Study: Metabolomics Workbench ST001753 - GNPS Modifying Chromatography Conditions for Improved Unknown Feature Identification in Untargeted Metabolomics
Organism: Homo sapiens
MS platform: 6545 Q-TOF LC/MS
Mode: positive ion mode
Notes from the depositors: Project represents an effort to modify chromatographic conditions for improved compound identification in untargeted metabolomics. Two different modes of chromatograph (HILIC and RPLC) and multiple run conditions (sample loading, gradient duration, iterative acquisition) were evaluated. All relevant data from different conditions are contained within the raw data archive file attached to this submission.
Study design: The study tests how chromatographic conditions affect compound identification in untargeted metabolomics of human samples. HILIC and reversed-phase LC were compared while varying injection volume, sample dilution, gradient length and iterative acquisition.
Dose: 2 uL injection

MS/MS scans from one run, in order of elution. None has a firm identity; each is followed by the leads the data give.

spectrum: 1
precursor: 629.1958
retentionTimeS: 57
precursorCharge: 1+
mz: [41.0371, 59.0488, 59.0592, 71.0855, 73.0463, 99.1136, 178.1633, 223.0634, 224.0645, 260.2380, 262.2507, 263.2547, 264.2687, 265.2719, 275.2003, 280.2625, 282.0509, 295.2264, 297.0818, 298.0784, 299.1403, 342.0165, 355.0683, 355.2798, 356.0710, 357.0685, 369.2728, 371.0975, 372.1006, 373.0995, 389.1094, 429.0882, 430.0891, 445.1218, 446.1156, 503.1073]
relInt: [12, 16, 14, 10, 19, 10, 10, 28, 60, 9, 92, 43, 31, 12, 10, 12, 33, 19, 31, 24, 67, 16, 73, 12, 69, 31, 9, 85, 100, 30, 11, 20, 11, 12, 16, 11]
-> Fragments with one fitting formula: 71.0855 C5H11+, 59.0592 C2H7N2+, 59.0488 C3H7O+. Formula: undetermined. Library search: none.

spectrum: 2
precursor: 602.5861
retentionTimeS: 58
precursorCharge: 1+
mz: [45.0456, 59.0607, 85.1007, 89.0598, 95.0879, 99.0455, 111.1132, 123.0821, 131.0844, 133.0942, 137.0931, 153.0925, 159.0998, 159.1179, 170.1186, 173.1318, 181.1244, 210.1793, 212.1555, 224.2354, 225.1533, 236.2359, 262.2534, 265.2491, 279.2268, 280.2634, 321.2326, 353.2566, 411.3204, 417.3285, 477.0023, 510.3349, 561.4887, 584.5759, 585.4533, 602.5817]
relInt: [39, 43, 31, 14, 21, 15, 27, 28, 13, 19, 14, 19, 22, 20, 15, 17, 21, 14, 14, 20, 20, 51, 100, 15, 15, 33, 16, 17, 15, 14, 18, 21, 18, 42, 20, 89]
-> Losses from the precursor: H2O to 584.5759. Fragments with one fitting formula: 170.1186 C9H16NO2+, 89.0598 C4H9O2+, 85.1007 C6H13+, 59.0607 C2H7N2+. Formula: undetermined. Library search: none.

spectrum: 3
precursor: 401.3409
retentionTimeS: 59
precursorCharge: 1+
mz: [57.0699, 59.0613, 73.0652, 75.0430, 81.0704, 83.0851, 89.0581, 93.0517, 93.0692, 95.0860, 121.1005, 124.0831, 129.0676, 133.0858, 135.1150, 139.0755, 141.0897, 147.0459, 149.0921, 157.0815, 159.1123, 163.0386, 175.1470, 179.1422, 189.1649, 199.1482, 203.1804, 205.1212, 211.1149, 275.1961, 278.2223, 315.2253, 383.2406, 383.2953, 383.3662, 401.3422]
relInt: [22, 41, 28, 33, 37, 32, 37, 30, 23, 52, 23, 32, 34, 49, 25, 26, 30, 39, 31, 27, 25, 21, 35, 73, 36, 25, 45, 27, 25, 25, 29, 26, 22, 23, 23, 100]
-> Best ion formula, uncertain: C27H45O2+.

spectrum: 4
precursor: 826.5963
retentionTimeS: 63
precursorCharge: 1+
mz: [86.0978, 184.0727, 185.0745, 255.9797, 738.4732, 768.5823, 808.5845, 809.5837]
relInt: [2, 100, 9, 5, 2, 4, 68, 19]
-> Ion C46H85NO9P+, likely [M+H]+ of C46H84NO9P; structure open. Class: Glycerophospholipids.
Assigned peaks: 808.5845 C46H83NO8P+ (loss of H2O); 184.0727 C5H15NO4P+

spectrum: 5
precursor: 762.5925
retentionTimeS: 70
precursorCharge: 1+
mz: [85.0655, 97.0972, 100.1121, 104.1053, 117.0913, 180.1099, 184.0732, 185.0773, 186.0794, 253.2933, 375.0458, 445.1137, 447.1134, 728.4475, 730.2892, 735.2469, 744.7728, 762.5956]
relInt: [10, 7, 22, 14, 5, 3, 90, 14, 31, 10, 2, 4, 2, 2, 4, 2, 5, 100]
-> A weak lead: PC 34:1, C42H82NO8P, [M+H]+. What was isolated is the M+2 isotope of that ion.

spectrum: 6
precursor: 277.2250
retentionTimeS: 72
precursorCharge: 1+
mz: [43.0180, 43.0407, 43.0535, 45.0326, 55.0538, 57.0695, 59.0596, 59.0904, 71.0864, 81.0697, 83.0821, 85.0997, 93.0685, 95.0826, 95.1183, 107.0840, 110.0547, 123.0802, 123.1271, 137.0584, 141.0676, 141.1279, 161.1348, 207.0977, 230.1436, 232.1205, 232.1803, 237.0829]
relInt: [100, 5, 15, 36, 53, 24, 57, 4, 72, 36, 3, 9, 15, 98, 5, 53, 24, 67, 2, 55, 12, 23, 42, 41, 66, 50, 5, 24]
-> Fragments with one fitting formula: 141.1279 C9H17O+, 81.0697 C6H9+, 71.0864 C5H11+, 59.0596 C2H7N2+, 57.0695 C4H9+, 55.0538 C4H7+, 45.0326 C2H5O+, 43.0535 C3H7+, 43.0180 C2H3O+. Formula: undetermined. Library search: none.

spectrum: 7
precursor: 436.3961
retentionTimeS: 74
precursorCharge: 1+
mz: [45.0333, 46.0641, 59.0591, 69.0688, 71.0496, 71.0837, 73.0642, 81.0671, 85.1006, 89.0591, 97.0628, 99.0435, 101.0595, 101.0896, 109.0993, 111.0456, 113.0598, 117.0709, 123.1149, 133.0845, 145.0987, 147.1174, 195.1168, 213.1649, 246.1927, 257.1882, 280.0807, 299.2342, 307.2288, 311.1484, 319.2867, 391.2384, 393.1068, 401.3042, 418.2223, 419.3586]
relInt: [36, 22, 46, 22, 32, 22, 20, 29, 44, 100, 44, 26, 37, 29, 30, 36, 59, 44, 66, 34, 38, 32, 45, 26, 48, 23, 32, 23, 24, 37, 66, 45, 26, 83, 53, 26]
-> Fragments with one fitting formula: 147.1174 C11H15+, 117.0709 C9H9+, 89.0591 C4H9O2+, 85.1006 C6H13+, 71.0496 C4H7O+, 69.0688 C5H9+, 46.0641 C2H8N+, 45.0333 C2H5O+. Formula: undetermined. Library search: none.

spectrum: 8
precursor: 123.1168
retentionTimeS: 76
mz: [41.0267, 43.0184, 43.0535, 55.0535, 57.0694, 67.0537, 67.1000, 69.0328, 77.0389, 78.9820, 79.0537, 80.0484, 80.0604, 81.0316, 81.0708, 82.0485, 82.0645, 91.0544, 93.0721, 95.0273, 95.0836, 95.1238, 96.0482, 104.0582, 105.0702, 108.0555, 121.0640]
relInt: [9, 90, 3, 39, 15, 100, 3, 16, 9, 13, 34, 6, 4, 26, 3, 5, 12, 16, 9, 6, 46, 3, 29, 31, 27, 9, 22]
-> Composition C9H15+; not identified further.
